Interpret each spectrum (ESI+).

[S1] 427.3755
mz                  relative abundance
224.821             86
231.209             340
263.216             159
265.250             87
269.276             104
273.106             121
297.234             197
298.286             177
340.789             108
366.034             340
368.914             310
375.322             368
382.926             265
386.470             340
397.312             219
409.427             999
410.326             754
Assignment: Composition C26H51O4+; not identified further. A better scan would help confirm this. RT = 1740 s

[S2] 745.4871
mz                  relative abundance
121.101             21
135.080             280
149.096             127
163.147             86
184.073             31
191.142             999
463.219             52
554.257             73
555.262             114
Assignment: Tentative formulas, best first: C43H69O10+ (score 0.17, explains 74%); C35H75N2O10P2+ (score 0.08, explains 81%). By mass alone: 163.147 C12H19+. RT = 1757 s

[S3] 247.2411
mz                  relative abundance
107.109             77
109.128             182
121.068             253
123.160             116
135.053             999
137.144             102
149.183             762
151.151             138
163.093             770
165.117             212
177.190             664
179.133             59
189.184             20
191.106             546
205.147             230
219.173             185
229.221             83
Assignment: Composition C18H31+; not identified further. A better scan would help confirm this. Much of the strong signal is not assigned to this ion. RT = 1759 s

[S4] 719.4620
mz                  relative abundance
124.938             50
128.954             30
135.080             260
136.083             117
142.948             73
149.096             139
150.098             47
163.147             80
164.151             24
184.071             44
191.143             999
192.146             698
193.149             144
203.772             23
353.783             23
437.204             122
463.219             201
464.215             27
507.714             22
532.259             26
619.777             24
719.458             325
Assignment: By mass alone: 163.147 C12H19+, 149.096 C10H13O+, 135.080 C9H11O+. RT = 1764 s

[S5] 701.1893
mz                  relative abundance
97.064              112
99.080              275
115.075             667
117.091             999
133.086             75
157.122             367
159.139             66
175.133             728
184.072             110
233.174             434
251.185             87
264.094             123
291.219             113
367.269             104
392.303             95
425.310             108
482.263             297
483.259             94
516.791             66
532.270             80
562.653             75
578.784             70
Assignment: By mass alone: 157.122 C9H17O2+, 133.086 C6H13O3+, 117.091 C6H13O2+, 115.075 C6H11O2+, 99.080 C6H11O+. RT = 1765 s

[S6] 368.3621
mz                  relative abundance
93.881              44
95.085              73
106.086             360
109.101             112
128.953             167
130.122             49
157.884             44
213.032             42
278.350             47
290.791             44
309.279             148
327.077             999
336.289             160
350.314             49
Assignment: By mass alone: 109.101 C8H13+, 106.086 C4H12NO2+, 95.085 C7H11+. RT = 1769 s

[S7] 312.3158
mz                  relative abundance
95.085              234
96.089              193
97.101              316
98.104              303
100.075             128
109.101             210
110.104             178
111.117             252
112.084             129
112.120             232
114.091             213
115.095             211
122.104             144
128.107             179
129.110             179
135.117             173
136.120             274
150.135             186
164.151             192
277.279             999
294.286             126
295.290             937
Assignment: Precursor loses NH3 to 295.290, H2O + NH3 to 277.279. By mass alone: 111.117 C8H15+, 109.101 C8H13+, 100.075 C5H10NO+, 97.101 C7H13+, 95.085 C7H11+. RT = 1771 s

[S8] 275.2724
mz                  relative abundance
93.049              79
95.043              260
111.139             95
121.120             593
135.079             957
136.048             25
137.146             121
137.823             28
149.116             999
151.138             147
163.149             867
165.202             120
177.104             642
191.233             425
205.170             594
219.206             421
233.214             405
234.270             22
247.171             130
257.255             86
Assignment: Composition C20H35+; not identified further. A better scan would help confirm this. Much of the strong signal is not assigned to this ion. RT = 1776 s

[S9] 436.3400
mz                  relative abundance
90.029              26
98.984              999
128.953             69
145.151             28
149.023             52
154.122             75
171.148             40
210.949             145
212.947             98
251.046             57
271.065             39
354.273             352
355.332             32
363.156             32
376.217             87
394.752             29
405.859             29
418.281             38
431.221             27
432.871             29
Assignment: Ion formula probably C26H46NO4+. A better scan would help confirm this. Much of the strong signal is not assigned to this ion. RT = 1782 s

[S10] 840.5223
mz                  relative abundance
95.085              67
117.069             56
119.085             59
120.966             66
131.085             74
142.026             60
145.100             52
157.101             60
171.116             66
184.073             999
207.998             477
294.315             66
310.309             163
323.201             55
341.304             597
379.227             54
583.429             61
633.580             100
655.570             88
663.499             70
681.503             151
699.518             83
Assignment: By mass alone: 171.116 C13H15+, 157.101 C12H13+, 145.100 C11H13+, 131.085 C10H11+, 119.085 C9H11+, 117.069 C9H9+, 95.085 C7H11+. RT = 1799 s

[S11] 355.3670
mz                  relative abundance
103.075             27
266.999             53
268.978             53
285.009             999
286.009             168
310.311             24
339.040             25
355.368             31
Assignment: Reads as siloxane background ion. Estimated probability 0.95. RT = 1806 s

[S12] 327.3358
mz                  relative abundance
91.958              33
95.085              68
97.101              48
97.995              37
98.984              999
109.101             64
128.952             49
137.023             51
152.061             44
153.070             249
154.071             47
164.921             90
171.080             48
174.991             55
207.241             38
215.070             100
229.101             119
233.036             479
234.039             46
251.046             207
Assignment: By mass alone: 109.101 C8H13+, 95.085 C7H11+. RT = 1811 s

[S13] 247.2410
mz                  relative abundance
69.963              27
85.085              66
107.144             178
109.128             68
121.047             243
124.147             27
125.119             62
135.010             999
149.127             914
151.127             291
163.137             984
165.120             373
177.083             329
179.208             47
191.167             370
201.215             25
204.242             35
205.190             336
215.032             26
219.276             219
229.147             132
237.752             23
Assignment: Composition C18H31+; not identified further. A better scan would help confirm this. Much of the strong signal is not assigned to this ion. RT = 1819 s

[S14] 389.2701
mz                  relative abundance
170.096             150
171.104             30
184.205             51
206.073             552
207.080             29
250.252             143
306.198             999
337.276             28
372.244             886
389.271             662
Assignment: Tentative formulas, best first: C24H38ClN2+ (score 0.46, explains 100%). Precursor loses NH3 to 372.244. By mass alone: 170.096 C12H12N+. RT = 1819 s

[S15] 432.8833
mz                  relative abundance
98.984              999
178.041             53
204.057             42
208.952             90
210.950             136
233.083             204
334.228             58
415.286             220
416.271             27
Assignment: Reads as inorganic or metal-containing ion. A better scan would help confirm this. Estimated probability 0.78. RT = 1845 s

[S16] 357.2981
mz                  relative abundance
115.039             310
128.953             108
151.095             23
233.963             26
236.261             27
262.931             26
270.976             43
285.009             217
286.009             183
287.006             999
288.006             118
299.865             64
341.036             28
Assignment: Ion C21H41O4+, likely [M+H]+ of C21H40O4; structure open. RT = 1846 s

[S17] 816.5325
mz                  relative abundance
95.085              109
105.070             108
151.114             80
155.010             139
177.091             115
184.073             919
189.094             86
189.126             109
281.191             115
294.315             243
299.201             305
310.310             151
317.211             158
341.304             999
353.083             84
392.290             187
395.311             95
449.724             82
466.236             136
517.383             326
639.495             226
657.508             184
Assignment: By mass alone: 105.070 C8H9+, 95.085 C7H11+. RT = 1859 s

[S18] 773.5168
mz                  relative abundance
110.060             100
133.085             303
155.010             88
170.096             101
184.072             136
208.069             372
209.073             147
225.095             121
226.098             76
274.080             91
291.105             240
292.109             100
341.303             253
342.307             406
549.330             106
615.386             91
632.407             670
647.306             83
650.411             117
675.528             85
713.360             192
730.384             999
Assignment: By mass alone: 170.096 C12H12N+, 133.085 C6H13O3+, 110.060 C6H8NO+. RT = 1863 s

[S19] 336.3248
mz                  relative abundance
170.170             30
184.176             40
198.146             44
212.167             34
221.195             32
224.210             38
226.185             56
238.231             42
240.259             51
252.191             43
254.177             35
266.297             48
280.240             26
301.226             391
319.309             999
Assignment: Composition C22H42NO+; not identified further. A better scan would help confirm this. Much of the strong signal is not assigned to this ion. RT = 1868 s

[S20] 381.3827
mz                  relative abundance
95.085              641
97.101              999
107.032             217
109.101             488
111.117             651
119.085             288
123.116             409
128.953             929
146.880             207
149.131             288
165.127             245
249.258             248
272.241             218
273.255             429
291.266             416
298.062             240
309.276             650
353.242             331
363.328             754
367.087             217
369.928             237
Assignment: By mass alone: 165.127 C11H17O+, 123.116 C9H15+, 119.085 C9H11+, 111.117 C8H15+, 109.101 C8H13+, 97.101 C7H13+, 95.085 C7H11+. RT = 1868 s

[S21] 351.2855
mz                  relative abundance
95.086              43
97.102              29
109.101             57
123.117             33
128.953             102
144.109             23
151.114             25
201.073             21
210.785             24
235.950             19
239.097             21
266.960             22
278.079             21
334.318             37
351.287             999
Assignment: By mass alone: 123.117 C9H15+, 109.101 C8H13+, 97.102 C7H13+, 95.086 C7H11+. RT = 1881 s

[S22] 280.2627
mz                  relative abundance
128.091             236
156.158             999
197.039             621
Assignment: Ion formula probably C18H34NO+. RT = 1884 s

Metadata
Organism or sample type: Mus musculus
Instrument: LTQ Orbitrap Velos
Study design: Lipidomics of C57BL/6J mouse cortex after infection with wild-type West Nile virus, an E218A mutant, or mock inoculation with PBS. Samples were collected at 1, 2, 4 and 6 days after infection with 5 mice per group.
Sample metadata: method: LC-MS/MS lipidomics, positive mode, C18 150 mm; material: brain cortex; strain: C57BL/6J; treatment: mock (PBS); extract: MPLEx chloroform/methanol, lipid phase; time: 2 days
Project: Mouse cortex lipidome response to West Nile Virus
Tags: omics, lipidomics, WNV
Accession: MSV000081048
